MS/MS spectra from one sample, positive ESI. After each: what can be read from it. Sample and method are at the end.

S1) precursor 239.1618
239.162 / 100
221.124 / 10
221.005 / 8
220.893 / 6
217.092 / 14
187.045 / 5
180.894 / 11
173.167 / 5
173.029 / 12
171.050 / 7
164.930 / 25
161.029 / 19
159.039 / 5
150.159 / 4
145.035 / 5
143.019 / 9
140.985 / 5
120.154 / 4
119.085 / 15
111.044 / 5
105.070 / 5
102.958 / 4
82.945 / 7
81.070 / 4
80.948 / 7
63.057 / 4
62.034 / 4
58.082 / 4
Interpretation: Tentative composition C12H24NaO3+. Another ion of the same compound would help confirm this. RT 343 s.

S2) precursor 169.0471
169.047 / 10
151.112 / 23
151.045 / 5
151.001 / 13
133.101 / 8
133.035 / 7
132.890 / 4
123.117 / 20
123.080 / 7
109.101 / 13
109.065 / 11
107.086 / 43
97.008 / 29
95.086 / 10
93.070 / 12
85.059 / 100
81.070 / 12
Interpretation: Tentative composition C6H10NaO4+. Some main peaks are unassigned, so the spectrum may be mixed. RT 344 s.

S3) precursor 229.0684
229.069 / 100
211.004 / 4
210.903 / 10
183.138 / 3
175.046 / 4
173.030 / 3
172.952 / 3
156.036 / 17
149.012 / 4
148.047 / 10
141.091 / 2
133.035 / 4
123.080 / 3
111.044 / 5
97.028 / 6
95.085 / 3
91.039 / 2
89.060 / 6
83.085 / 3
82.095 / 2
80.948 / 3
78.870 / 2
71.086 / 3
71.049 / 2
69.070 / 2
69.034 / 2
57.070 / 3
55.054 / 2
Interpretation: The ion is C8H14NaO6+. A better scan would help confirm this. RT 344 s.

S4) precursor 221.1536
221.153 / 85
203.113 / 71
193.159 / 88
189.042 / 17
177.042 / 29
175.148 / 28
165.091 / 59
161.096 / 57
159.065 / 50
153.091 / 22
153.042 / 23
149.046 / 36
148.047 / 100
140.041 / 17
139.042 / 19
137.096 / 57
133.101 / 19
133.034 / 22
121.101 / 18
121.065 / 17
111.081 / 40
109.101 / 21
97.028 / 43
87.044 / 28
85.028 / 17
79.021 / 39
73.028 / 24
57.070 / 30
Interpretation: Likely formula C14H20O2 ([M+H]+, ion C14H21O2+). RT 344 s.
Annotated peaks: 57.070: C4H9+ | 73.028: C3H5O2+ | 85.028: C4H5O2+ | 87.044: C4H7O2+ | 97.028: C5H5O2+ | 109.101: C8H13+ | 111.081: C7H11O+ | 121.065: C8H9O+ | 121.101: C9H13+ | 133.101: C10H13+ | 137.096: C9H13O+ | 153.091: C9H13O2+ | 161.096: C11H13O+ | 165.091: C10H13O2+ | 175.148: C13H19+ | 193.159: C13H21O+ | 221.153: C14H21O2+ (precursor)

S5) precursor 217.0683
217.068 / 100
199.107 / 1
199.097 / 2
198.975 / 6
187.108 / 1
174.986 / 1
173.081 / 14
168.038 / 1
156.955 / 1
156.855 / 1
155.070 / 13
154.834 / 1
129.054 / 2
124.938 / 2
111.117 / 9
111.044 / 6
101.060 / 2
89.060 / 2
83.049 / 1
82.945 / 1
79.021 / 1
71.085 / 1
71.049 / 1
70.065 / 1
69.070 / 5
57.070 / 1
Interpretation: Tentative composition C7H14NaO6+. The call may need more than this one scan. RT 345 s.

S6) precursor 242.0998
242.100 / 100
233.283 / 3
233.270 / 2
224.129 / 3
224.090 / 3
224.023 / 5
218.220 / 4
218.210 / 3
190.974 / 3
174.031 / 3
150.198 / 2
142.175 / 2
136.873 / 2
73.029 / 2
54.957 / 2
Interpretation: Tentative composition C9H17NNaO5+. Another ion of the same compound would help confirm this. RT 345 s.

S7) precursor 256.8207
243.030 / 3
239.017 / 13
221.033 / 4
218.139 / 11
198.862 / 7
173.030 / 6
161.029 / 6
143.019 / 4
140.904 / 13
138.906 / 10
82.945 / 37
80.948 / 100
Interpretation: Reads as inorganic or metal-containing ion. RT 345 s.

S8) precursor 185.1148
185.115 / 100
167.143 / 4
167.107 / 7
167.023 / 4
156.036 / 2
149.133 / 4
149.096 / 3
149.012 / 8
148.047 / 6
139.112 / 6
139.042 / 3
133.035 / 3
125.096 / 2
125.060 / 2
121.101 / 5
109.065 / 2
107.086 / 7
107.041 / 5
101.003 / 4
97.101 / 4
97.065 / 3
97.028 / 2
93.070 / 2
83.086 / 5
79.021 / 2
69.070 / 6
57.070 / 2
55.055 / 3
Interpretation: The ion is C8H18NaO3+. RT 346 s.

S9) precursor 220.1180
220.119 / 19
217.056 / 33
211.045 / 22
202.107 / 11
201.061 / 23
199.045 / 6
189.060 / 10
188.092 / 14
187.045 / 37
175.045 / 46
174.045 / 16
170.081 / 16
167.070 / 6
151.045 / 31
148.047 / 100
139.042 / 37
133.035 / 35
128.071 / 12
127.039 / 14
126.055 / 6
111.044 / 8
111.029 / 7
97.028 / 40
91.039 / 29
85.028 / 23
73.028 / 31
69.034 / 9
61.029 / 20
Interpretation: Tentative composition C9H18NO5+. Some main peaks are unassigned, so the spectrum may be mixed. RT 347 s.

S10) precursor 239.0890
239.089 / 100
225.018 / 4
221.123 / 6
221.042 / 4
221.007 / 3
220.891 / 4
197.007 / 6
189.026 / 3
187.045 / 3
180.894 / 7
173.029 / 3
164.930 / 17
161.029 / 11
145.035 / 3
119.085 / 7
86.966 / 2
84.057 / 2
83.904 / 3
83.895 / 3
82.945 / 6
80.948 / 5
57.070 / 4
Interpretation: Tentative composition C10H16NaO5+. Another ion of the same compound would help confirm this. RT 348 s.

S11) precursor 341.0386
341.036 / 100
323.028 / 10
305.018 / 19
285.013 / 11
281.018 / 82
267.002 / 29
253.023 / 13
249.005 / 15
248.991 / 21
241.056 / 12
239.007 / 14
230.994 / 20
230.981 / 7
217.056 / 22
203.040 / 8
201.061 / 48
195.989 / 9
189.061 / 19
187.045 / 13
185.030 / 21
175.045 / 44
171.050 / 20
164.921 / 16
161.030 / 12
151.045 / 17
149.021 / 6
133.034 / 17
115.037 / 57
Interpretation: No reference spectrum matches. No formula scored well. Neutral losses: H2O to 323.028, 2 H2O to 305.018, C2H4O2 to 281.018. RT 349 s.

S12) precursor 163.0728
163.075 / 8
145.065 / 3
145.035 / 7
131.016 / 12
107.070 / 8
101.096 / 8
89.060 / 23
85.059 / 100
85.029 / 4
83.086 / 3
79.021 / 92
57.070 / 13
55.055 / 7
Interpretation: Likely formula C10H10O2 ([M+H]+, ion C10H11O2+). Some main peaks are unassigned, so the spectrum may be mixed. RT 349 s.

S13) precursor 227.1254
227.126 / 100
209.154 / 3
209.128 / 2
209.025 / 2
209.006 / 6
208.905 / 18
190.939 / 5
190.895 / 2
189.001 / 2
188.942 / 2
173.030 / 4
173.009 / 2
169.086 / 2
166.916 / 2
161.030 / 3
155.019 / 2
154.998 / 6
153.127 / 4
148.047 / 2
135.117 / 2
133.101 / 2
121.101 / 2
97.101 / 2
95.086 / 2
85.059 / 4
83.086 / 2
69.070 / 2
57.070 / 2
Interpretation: Tentative composition C10H20NaO4+. RT 350 s.

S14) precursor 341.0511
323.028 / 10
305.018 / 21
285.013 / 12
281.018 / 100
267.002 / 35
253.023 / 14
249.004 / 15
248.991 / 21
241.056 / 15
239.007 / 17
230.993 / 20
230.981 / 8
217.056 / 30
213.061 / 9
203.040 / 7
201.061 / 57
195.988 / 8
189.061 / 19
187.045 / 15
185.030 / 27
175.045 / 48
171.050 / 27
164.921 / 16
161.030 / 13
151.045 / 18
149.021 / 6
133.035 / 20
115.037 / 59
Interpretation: Tentative composition C9H18NaO10S+. RT 351 s.

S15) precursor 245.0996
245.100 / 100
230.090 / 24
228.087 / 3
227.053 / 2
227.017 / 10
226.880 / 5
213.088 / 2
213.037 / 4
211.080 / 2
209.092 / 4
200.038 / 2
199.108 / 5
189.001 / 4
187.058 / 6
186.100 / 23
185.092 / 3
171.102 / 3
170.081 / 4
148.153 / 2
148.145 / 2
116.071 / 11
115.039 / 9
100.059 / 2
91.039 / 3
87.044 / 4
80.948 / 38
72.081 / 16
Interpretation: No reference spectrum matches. No formula scored well. Low-mass fragments fit 170.081 C8H12NO3+, 116.071 C5H10NO2+, 91.039 C3H7O3+, 87.044 C4H7O2+, 72.081 C4H10N+. RT 351 s.

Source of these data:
Listed for the study as a whole: Synechococcus, environmental samples
Instrument: Q Exactive HF
Preparation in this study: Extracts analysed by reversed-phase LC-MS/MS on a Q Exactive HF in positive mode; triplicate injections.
Method: positive mode LC-MS/MS, Q Exactive HF
Dataset: DOM Interlab-LCMS 2021 - Lab24
